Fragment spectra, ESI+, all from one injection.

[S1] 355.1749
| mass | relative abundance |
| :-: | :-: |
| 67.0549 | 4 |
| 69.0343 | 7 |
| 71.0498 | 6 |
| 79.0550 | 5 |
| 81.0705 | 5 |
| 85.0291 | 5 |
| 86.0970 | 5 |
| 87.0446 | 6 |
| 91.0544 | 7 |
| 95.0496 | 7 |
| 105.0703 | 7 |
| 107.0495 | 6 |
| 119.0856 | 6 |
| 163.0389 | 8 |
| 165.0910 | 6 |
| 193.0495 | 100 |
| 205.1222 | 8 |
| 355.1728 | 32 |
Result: Ion formula probably C18H27O7+. CE 27.5.
Peak formulas, by exact mass: m/z 355.1728 C18H27O7+ (precursor) | m/z 205.1222 C13H17O2+ loss of C5H10O5 | m/z 193.0495 C10H9O4+ loss of C8H18O3 | m/z 165.0910 C10H13O2+ loss of C8H14O5 | m/z 163.0389 C9H7O3+ loss of C9H20O4 | m/z 119.0856 C9H11+ | m/z 107.0495 C7H7O+ | m/z 105.0703 C8H9+ | m/z 95.0496 C6H7O+ | m/z 91.0544 C7H7+ | m/z 87.0446 C4H7O2+ | m/z 85.0291 C4H5O2+ | m/z 81.0705 C6H9+ | m/z 79.0550 C6H7+ | m/z 71.0498 C4H7O+ | m/z 69.0343 C4H5O+ | m/z 67.0549 C5H7+

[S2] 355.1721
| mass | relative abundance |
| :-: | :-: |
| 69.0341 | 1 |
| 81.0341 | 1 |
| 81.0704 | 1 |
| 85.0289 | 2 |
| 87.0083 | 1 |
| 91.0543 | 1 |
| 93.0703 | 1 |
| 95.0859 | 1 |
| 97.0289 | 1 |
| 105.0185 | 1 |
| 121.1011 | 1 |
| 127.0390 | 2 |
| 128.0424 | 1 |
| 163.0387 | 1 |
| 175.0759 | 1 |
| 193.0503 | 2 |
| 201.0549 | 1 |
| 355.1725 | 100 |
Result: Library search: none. No formula scored well. Fragments with one fitting formula: 127.0390 C6H7O3+, 121.1011 C9H13+, 105.0185 C3H5O4+, 97.0289 C5H5O2+, 95.0859 C7H11+, 93.0703 C7H9+, 91.0543 C7H7+, 85.0289 C4H5O2+, 81.0704 C6H9+. CE 27.5.

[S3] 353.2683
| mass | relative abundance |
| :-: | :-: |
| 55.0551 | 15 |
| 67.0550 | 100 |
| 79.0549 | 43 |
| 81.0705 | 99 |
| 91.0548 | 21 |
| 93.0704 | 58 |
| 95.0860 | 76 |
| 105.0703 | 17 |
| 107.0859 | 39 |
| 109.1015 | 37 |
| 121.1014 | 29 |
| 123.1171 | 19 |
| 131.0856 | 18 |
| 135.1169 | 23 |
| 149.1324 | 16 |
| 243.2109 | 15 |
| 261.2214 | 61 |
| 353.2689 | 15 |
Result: A weak lead: MG 18:3, C21H36O4, [M+H]+. CE 27.5.
Peak formulas, by exact mass: m/z 353.2689 C21H37O4+ (precursor) | m/z 261.2214 C18H29O+ loss of C3H8O3 | m/z 243.2109 C18H27+ loss of C3H10O4 | m/z 149.1324 C11H17+ | m/z 135.1169 C10H15+ | m/z 131.0856 C10H11+ | m/z 123.1171 C9H15+ | m/z 121.1014 C9H13+ | m/z 109.1015 C8H13+ | m/z 107.0859 C8H11+ | m/z 105.0703 C8H9+ | m/z 95.0860 C7H11+ | m/z 93.0704 C7H9+ | m/z 91.0548 C7H7+ | m/z 81.0705 C6H9+ | m/z 79.0549 C6H7+ | m/z 67.0550 C5H7+ | m/z 55.0551 C4H7+

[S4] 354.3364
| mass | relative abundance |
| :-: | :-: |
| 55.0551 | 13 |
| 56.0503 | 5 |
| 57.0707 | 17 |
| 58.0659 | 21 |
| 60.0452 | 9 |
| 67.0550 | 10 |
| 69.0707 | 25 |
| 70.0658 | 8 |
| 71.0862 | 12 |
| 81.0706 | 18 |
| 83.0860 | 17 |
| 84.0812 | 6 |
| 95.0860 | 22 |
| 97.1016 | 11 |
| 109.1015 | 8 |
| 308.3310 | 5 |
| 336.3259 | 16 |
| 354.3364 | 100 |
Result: Ion C22H44NO2+, likely [M+H]+ of C22H43NO2; structure open. CE 27.5.
Peak formulas, by exact mass: m/z 354.3364 C22H44NO2+ (precursor) | m/z 336.3259 C22H42NO+ loss of H2O | m/z 308.3310 C21H42N+ loss of CH2O2 | m/z 109.1015 C8H13+ | m/z 97.1016 C7H13+ | m/z 95.0860 C7H11+ | m/z 84.0812 C5H10N+ | m/z 83.0860 C6H11+ | m/z 81.0706 C6H9+ | m/z 71.0862 C5H11+ | m/z 70.0658 C4H8N+ | m/z 69.0707 C5H9+ | m/z 67.0550 C5H7+ | m/z 60.0452 C2H6NO+ | m/z 58.0659 C3H8N+ | m/z 57.0707 C4H9+ | m/z 56.0503 C3H6N+ | m/z 55.0551 C4H7+

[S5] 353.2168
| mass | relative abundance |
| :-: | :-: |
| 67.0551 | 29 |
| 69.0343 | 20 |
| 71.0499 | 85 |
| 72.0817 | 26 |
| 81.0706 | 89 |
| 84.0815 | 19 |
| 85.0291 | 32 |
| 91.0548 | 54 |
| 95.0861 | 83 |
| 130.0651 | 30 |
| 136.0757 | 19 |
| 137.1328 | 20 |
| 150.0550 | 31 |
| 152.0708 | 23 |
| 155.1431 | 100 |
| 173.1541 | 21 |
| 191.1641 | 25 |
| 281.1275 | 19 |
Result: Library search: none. No formula scored well. Mass differences fit C6H10O5 to 191.1641, C6H12O6 to 173.1541. Fragments with one fitting formula: 173.1541 C10H21O2+, 155.1431 C10H19O+, 152.0708 C8H10NO2+, 137.1328 C10H17+, 136.0757 C8H10NO+, 130.0651 C9H8N+, 95.0861 C7H11+. CE 27.5.

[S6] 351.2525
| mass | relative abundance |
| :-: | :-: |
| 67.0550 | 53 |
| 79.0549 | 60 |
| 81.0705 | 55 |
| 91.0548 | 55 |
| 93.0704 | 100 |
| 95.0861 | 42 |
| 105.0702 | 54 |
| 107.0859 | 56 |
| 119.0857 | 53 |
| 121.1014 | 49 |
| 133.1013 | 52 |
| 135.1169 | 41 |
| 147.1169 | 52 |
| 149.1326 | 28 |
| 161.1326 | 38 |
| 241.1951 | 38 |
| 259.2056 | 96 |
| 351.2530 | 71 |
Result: Ion C21H35O4+, likely [M+H]+ of C21H34O4; structure open. CE 27.5.
Peak formulas, by exact mass: m/z 351.2530 C21H35O4+ (precursor) | m/z 259.2056 C18H27O+ loss of C3H8O3 | m/z 241.1951 C18H25+ loss of C3H10O4 | m/z 161.1326 C12H17+ loss of C9H18O4 | m/z 149.1326 C11H17+ | m/z 147.1169 C11H15+ | m/z 135.1169 C10H15+ | m/z 133.1013 C10H13+ | m/z 121.1014 C9H13+ | m/z 119.0857 C9H11+ | m/z 107.0859 C8H11+ | m/z 105.0702 C8H9+ | m/z 95.0861 C7H11+ | m/z 93.0704 C7H9+ | m/z 91.0548 C7H7+ | m/z 81.0705 C6H9+ | m/z 79.0549 C6H7+ | m/z 67.0550 C5H7+

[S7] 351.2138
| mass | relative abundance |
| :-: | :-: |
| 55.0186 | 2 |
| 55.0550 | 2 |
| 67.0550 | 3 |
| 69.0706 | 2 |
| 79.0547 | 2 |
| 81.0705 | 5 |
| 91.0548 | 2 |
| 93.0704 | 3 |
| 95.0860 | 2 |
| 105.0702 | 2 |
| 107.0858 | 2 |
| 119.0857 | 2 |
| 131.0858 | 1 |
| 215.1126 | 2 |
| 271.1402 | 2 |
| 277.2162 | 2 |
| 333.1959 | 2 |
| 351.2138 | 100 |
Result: Ion formula probably C18H32NaO5+. This spectrum alone may not be enough to confirm it. CE 27.5.
Peak formulas, by exact mass: m/z 351.2138 C18H32NaO5+ (precursor) | m/z 277.2162 C18H29O2+ loss of H3NaO3 | m/z 131.0858 C10H11+ | m/z 119.0857 C9H11+ | m/z 107.0858 C8H11+ | m/z 105.0702 C8H9+ | m/z 95.0860 C7H11+ | m/z 93.0704 C7H9+ | m/z 91.0548 C7H7+ | m/z 81.0705 C6H9+ | m/z 79.0547 C6H7+ | m/z 69.0706 C5H9+ | m/z 67.0550 C5H7+ | m/z 55.0550 C4H7+ | m/z 55.0186 C3H3O+

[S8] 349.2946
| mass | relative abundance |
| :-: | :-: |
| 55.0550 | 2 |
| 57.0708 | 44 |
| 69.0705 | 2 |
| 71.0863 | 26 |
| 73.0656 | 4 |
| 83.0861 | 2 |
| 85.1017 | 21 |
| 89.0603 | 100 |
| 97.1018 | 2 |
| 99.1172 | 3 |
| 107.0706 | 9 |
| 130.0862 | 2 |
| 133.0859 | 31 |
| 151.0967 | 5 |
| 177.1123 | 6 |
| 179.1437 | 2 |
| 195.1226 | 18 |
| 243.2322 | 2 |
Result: Likely 2-[2-[2-(2-undecoxyethoxy)ethoxy]ethoxy]ethanol, CCCCCCCCCCCOCCOCCOCCOCCO or a close isomer (C19H40O5, [M+H]+). Class: Organooxygen compounds. CE 27.5.
Possible structures for C19H40O5 [M+H]+ (probability): 2-[2-[2-(2-undecoxyethoxy)ethoxy]ethoxy]ethanol, CCCCCCCCCCCOCCOCCOCCOCCO, p=72% | none of these, p=28%
Peak formulas, by exact mass: m/z 195.1226 C8H19O5+ loss of C11H22 | m/z 151.0967 C6H15O4+ loss of C13H26O | m/z 107.0706 C4H11O3+ | m/z 85.1017 C6H13+ | m/z 71.0863 C5H11+ | m/z 57.0708 C4H9+

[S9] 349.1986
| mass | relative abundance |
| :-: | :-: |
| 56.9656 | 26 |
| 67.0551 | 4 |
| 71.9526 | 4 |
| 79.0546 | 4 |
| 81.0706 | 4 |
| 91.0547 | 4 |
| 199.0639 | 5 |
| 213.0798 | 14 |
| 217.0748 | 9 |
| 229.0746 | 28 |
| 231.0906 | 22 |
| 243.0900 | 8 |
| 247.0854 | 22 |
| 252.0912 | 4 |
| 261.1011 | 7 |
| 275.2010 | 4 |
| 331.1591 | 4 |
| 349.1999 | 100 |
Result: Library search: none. No formula scored well. Fragments with one fitting formula: 91.0547 C7H7+, 79.0546 C6H7+. CE 27.5.

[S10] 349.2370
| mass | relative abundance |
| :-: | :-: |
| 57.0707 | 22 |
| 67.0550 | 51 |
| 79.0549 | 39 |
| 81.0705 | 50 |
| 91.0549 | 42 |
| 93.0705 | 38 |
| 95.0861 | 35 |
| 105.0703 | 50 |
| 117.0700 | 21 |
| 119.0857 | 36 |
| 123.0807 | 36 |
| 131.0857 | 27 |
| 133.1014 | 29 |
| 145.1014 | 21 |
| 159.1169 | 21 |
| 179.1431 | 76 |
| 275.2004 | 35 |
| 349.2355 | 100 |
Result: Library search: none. No formula scored well. Fragments with one fitting formula: 159.1169 C12H15+, 145.1014 C11H13+, 133.1014 C10H13+, 131.0857 C10H11+, 123.0807 C8H11O+, 119.0857 C9H11+, 117.0700 C9H9+, 105.0703 C8H9+, 95.0861 C7H11+. CE 27.5.

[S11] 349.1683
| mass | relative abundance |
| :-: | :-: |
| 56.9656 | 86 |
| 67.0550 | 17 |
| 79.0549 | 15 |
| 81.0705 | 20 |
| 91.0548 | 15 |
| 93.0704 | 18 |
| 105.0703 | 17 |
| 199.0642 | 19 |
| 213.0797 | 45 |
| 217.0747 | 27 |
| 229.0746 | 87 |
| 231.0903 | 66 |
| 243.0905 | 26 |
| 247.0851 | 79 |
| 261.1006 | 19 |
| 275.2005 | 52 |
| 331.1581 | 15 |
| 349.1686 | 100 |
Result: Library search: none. No formula scored well. Mass differences fit H2O to 331.1581. Fragments with one fitting formula: 105.0703 C8H9+, 93.0704 C7H9+, 91.0548 C7H7+. CE 27.5.

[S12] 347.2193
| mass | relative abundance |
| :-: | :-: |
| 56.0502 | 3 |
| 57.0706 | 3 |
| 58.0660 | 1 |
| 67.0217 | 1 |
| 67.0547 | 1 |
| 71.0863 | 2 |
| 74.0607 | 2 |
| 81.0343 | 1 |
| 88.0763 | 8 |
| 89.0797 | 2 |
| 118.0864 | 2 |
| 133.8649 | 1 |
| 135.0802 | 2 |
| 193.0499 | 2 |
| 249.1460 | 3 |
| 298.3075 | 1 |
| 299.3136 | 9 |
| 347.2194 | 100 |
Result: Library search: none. No formula scored well. Fragments with one fitting formula: 135.0802 C9H11O+, 118.0864 C5H12NO2+, 67.0547 C5H7+. CE 27.5.

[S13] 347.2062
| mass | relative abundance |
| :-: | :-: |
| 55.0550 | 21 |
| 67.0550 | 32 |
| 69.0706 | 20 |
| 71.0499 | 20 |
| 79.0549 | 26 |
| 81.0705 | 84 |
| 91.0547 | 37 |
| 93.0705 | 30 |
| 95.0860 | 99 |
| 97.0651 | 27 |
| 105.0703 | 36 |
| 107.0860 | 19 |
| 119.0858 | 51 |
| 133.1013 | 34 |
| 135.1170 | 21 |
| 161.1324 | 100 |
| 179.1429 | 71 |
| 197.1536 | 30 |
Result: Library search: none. No formula scored well. Fragments with one fitting formula: 135.1170 C10H15+, 133.1013 C10H13+, 119.0858 C9H11+, 107.0860 C8H11+, 105.0703 C8H9+, 97.0651 C6H9O+, 95.0860 C7H11+, 91.0547 C7H7+. CE 27.5.

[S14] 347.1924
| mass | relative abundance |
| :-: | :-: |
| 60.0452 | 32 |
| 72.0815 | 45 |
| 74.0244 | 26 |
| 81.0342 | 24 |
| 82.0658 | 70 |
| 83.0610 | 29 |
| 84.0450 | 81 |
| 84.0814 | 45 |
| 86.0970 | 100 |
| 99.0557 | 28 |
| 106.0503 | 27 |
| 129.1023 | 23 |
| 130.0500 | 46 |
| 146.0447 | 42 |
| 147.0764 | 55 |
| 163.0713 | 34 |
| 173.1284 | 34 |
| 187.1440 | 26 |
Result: Ion C14H27N4O6+, likely [M+H]+ of C14H26N4O6; structure open. Class: Polypeptides. CE 27.5.
Possible structures for C14H26N4O6 [M+H]+ (probability): Leu-Ser-Gln, CC(C)CC(N)C(=O)NC(CO)C(=O)NC(CCC(N)=O)C(=O)O, p=8% | Ser-Leu-Gln, CC(C)CC(NC(=O)C(N)CO)C(=O)NC(CCC(N)=O)C(=O)O, p=6% | none of these, p=86%
Peak formulas, by exact mass: m/z 187.1440 C9H19N2O2+ loss of C5H8N2O4 | m/z 173.1284 C8H17N2O2+ loss of C6H10N2O4 | m/z 163.0713 C5H11N2O4+ loss of C9H16N2O2 | m/z 147.0764 C5H11N2O3+ | m/z 146.0447 C5H8NO4+ | m/z 130.0500 C5H8NO3+ | m/z 129.1023 C6H13N2O+ | m/z 106.0503 C3H8NO3+ | m/z 99.0557 C4H7N2O+ | m/z 86.0970 C5H12N+ | m/z 84.0814 C5H10N+ | m/z 84.0450 C4H6NO+ | m/z 83.0610 C4H7N2+ | m/z 82.0658 C5H8N+ | m/z 81.0342 C5H5O+ | m/z 74.0244 C2H4NO2+ | m/z 72.0815 C4H10N+ | m/z 60.0452 C2H6NO+

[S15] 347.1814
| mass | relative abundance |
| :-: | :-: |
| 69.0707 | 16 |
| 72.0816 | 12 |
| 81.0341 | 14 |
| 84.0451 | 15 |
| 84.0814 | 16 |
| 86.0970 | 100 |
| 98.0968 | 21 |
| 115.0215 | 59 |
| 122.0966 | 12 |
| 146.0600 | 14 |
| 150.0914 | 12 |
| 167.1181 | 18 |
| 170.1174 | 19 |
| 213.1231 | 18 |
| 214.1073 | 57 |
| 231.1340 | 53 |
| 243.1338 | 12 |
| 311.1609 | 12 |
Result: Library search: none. No formula scored well. Mass differences fit 2 H2O to 311.1609, C6H12O6 to 167.1181. Fragments with one fitting formula: 170.1174 C9H16NO2+, 167.1181 C9H15N2O+, 150.0914 C9H12NO+, 122.0966 C8H12N+, 98.0968 C6H12N+. CE 27.5.

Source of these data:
Study organism: Hemerocallis fulva
Mass spectrometer: Q Exactive
Data set: Reference metabolome of Hemerocallis fulva, several tissues, redundant spectra removed
